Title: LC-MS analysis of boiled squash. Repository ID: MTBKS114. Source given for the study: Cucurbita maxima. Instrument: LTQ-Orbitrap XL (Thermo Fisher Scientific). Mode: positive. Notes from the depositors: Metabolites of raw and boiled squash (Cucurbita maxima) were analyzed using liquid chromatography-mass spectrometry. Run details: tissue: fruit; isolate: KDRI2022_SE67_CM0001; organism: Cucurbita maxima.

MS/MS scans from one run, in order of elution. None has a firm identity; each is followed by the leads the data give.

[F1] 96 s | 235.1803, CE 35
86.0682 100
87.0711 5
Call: Best ion formula, uncertain: C14H23N2O+. Some main peaks are unassigned, so the spectrum may be mixed.

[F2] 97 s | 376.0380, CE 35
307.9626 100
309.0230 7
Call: Best ion formula, uncertain: C15H17Cl3N3O2+. A better scan would help confirm this. Some main peaks are unassigned, so the spectrum may be mixed.

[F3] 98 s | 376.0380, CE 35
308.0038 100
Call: Best ion formula, uncertain: C15H17Cl3N3O2+. A better scan would help confirm this. Some main peaks are unassigned, so the spectrum may be mixed.

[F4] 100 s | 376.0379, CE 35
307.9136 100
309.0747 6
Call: Best ion formula, uncertain: C15H17Cl3N3O2+. A better scan would help confirm this. Some main peaks are unassigned, so the spectrum may be mixed.

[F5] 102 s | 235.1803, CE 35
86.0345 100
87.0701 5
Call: Best ion formula, uncertain: C14H23N2O+. Some main peaks are unassigned, so the spectrum may be mixed.

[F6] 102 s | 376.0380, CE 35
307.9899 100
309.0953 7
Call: [M+H]+ of C15H16Cl3N3O2; probably Prochloraz, CCCN(CCOc1c(Cl)cc(Cl)cc1Cl)C(=O)n1ccnc1 or a near isomer. A better scan would help confirm this. Estimated probability 0.75.
Ranked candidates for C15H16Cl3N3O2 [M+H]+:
Prochloraz, CCCN(CCOc1c(Cl)cc(Cl)cc1Cl)C(=O)n1ccnc1: 16%
other: 84%

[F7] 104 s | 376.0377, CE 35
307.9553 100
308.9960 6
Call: Best ion formula, uncertain: C15H17Cl3N3O2+. A better scan would help confirm this. Some main peaks are unassigned, so the spectrum may be mixed.

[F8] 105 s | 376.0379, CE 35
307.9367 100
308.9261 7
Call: Best ion formula, uncertain: C15H17Cl3N3O2+. A better scan would help confirm this. Some main peaks are unassigned, so the spectrum may be mixed.

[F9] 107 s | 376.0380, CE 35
307.9733 100 C10H9Cl3N3O2+ loss of C5H8
309.0002 8
Call: [M+H]+ of C15H16Cl3N3O2; probably Prochloraz, CCCN(CCOc1c(Cl)cc(Cl)cc1Cl)C(=O)n1ccnc1 or a near isomer. A better scan would help confirm this. Estimated probability 0.75.
Ranked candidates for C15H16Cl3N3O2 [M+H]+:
Prochloraz, CCCN(CCOc1c(Cl)cc(Cl)cc1Cl)C(=O)n1ccnc1: 16%
other: 84%

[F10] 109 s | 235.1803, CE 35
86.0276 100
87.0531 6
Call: Best ion formula, uncertain: C14H23N2O+. Some main peaks are unassigned, so the spectrum may be mixed.

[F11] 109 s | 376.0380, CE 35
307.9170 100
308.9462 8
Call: Best ion formula, uncertain: C15H17Cl3N3O2+. A better scan would help confirm this. Some main peaks are unassigned, so the spectrum may be mixed.

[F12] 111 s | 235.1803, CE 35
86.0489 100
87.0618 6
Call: Best ion formula, uncertain: C14H23N2O+. Estimated probability 0.67.

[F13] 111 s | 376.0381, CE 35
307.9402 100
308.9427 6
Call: Best ion formula, uncertain: C15H17Cl3N3O2+. A better scan would help confirm this. Some main peaks are unassigned, so the spectrum may be mixed.

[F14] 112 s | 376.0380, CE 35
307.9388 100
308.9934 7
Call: Best ion formula, uncertain: C15H17Cl3N3O2+. A better scan would help confirm this. Some main peaks are unassigned, so the spectrum may be mixed.

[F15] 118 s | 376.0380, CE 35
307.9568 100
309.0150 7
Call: Best ion formula, uncertain: C15H17Cl3N3O2+. A better scan would help confirm this. Some main peaks are unassigned, so the spectrum may be mixed.

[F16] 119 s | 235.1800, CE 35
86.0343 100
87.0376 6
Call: Best ion formula, uncertain: C14H23N2O+. Some main peaks are unassigned, so the spectrum may be mixed.

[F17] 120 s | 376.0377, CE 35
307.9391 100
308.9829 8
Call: Best ion formula, uncertain: C15H17Cl3N3O2+. A better scan would help confirm this. Some main peaks are unassigned, so the spectrum may be mixed.

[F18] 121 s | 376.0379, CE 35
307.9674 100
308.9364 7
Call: Tentatively Prochloraz, CCCN(CCOc1c(Cl)cc(Cl)cc1Cl)C(=O)n1ccnc1 (C15H16Cl3N3O2, [M+H]+). A better scan would help confirm this. Estimated probability 0.69.
Ranked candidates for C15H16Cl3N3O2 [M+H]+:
Prochloraz, CCCN(CCOc1c(Cl)cc(Cl)cc1Cl)C(=O)n1ccnc1: 69%
other: 31%

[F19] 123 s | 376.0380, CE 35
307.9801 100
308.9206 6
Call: Best ion formula, uncertain: C15H17Cl3N3O2+. A better scan would help confirm this.

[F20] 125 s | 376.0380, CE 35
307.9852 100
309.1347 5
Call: Tentatively Prochloraz, CCCN(CCOc1c(Cl)cc(Cl)cc1Cl)C(=O)n1ccnc1 (C15H16Cl3N3O2, [M+H]+). A better scan would help confirm this. Estimated probability 0.69.
Ranked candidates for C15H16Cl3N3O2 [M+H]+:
Prochloraz, CCCN(CCOc1c(Cl)cc(Cl)cc1Cl)C(=O)n1ccnc1: 69%
other: 31%

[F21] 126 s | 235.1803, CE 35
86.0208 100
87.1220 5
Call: Best ion formula, uncertain: C14H23N2O+. Some main peaks are unassigned, so the spectrum may be mixed.

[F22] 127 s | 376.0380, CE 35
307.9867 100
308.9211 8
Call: Tentatively Prochloraz, CCCN(CCOc1c(Cl)cc(Cl)cc1Cl)C(=O)n1ccnc1 (C15H16Cl3N3O2, [M+H]+). A better scan would help confirm this. Estimated probability 0.69.
Ranked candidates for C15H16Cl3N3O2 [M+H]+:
Prochloraz, CCCN(CCOc1c(Cl)cc(Cl)cc1Cl)C(=O)n1ccnc1: 69%
other: 31%

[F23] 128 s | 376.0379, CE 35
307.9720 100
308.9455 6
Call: Best ion formula, uncertain: C15H17Cl3N3O2+. A better scan would help confirm this. Some main peaks are unassigned, so the spectrum may be mixed.

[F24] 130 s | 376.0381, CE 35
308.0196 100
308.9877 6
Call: Best ion formula, uncertain: C15H17Cl3N3O2+. A better scan would help confirm this. Some main peaks are unassigned, so the spectrum may be mixed.

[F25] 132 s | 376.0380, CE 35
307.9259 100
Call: Best ion formula, uncertain: C15H17Cl3N3O2+. A better scan would help confirm this. Some main peaks are unassigned, so the spectrum may be mixed.

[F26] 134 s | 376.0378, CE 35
307.9683 100
309.0292 7 C12H16Cl3N2O+ loss of C3HNO
Call: Tentatively Prochloraz, CCCN(CCOc1c(Cl)cc(Cl)cc1Cl)C(=O)n1ccnc1 (C15H16Cl3N3O2, [M+H]+). A better scan would help confirm this. Estimated probability 0.69.
Ranked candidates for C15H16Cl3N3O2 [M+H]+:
Prochloraz, CCCN(CCOc1c(Cl)cc(Cl)cc1Cl)C(=O)n1ccnc1: 69%
other: 31%

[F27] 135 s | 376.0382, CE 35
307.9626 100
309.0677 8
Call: Best ion formula, uncertain: C15H17Cl3N3O2+. A better scan would help confirm this. Some main peaks are unassigned, so the spectrum may be mixed.

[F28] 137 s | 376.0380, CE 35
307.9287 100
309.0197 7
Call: Best ion formula, uncertain: C15H17Cl3N3O2+. A better scan would help confirm this. Some main peaks are unassigned, so the spectrum may be mixed.

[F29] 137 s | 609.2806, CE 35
195.1498 18 C11H19N2O+
365.2521 13
368.2307 10
395.2959 17
397.1913 100
398.2910 21
436.1768 11 C25H26NO6+
448.2398 91
449.2056 20 C26H29N2O5+
577.3286 23
Call: Tentatively Reserpine, COC(=O)C1C2CC3c4[nH]c5cc(OC)ccc5c4CCN3CC2CC(OC(=O)c2cc(OC)c(OC)c(OC)c2)C1OC (C33H40N2O9, [M+H]+). A better scan would help confirm this. Estimated probability 0.51.
Ranked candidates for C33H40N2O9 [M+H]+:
Reserpine, COC(=O)C1C2CC3c4[nH]c5cc(OC)ccc5c4CCN3CC2CC(OC(=O)c2cc(OC)c(OC)c(OC)c2)C1OC: 51%
Methoserpidine, COC(=O)C1C2CC3c4[nH]c5ccc(OC)cc5c4CCN3CC2CC(OC(=O)c2cc(OC)c(OC)c(OC)c2)C1OC: 7%
other: 42%

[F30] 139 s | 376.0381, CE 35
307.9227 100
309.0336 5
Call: Best ion formula, uncertain: C15H17Cl3N3O2+. A better scan would help confirm this. Some main peaks are unassigned, so the spectrum may be mixed.

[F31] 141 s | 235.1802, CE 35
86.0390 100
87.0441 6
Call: Best ion formula, uncertain: C14H23N2O+. Some main peaks are unassigned, so the spectrum may be mixed.

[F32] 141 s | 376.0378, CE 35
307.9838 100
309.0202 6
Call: Reads as inorganic or metal-containing ion. A better scan would help confirm this. Estimated probability 0.78.

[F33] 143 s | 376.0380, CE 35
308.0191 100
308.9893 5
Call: The ion is C15H17Cl3N3O2+. A better scan would help confirm this. Some main peaks are unassigned, so the spectrum may be mixed.

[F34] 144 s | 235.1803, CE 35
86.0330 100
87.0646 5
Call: Best ion formula, uncertain: C14H23N2O+. Some main peaks are unassigned, so the spectrum may be mixed.
